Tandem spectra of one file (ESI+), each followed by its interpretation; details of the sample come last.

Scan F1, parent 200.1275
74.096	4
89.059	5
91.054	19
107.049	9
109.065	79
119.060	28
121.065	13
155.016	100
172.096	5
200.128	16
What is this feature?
Tentative composition C10H18NO3+. Retention time: 15.0 min.

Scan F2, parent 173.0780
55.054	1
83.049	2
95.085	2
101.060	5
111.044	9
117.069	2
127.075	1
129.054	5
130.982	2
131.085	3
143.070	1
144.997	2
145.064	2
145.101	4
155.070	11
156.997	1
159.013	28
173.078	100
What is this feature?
Tentative composition C6H14NaO4+. The call may need more than this one scan. Retention time: 15.0 min.

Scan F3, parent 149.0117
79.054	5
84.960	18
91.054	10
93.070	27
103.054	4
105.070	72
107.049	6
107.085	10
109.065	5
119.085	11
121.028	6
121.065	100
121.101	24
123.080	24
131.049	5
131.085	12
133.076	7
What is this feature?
No confident match or formula. Retention time: 14.9 min.

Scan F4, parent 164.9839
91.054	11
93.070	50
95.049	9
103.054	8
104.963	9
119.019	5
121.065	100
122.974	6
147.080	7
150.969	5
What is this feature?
Likely iron adduct ion: FeC3H9O4+. A better scan would help confirm this. (p = 0.95). Retention time: 15.0 min.

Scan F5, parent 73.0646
55.054	100 [C4H7+ (H2O lost)]
73.065	71 [C4H9O+ (precursor)]
Which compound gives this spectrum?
Likely formula C4H8O ([M+H]+, ion C4H9O+). (p = 0.95). Retention time: 15.0 min.
Ranked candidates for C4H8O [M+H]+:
Butanone, CCC(C)=O 47%
2-methylpropanal, CC(C)C=O 11%
something else 42%

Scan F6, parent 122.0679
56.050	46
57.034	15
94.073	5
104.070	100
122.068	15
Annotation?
Tentative composition C8H9O+. The selected precursor is its M+1 isotope peak. Retention time: 15.0 min.

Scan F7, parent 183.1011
81.070	5 [C6H9+ (C4H6O3 lost)]
89.060	29 [C4H9O2+ (C6H6O lost)]
93.070	26 [C7H9+ (C3H6O3 lost)]
95.049	16 [C6H7O+ (C4H8O2 lost)]
95.085	6 [C7H11+ (C3H4O3 lost)]
98.984	53
104.963	9
105.033	6 [C7H5O+ (C3H10O2 lost)]
118.979	5
121.065	100 [C8H9O+ (C2H6O2 lost)]
122.974	6
123.080	11 [C8H11O+ (C2H4O2 lost)]
127.015	51
136.989	18
137.096	9 [C9H13O+ (CH2O2 lost)]
155.046	23
165.091	16 [C10H13O2+ (H2O lost)]
183.101	19 [C10H15O3+ (precursor)]
What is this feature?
Likely formula C10H14O3 ([M+H]+, ion C10H15O3+). (p = 0.88). Retention time: 15.0 min.

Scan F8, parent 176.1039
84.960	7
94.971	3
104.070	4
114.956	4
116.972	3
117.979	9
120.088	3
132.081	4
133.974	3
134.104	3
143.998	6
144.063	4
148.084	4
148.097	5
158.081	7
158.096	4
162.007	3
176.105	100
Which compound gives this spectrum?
The ion is C9H15NNaO+. Another ion of the same compound would help confirm this. Retention time: 15.0 min.

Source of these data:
MS platform: Q Exactive HF
Study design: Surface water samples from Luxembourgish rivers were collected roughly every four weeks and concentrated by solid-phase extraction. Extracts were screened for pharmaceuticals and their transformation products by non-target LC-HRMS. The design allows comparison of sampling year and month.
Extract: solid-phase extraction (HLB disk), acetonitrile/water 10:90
Material: river surface water
Setting: river, Luxembourg monitoring
Method: LC-HRMS Q Exactive HF, positive mode
Dataset: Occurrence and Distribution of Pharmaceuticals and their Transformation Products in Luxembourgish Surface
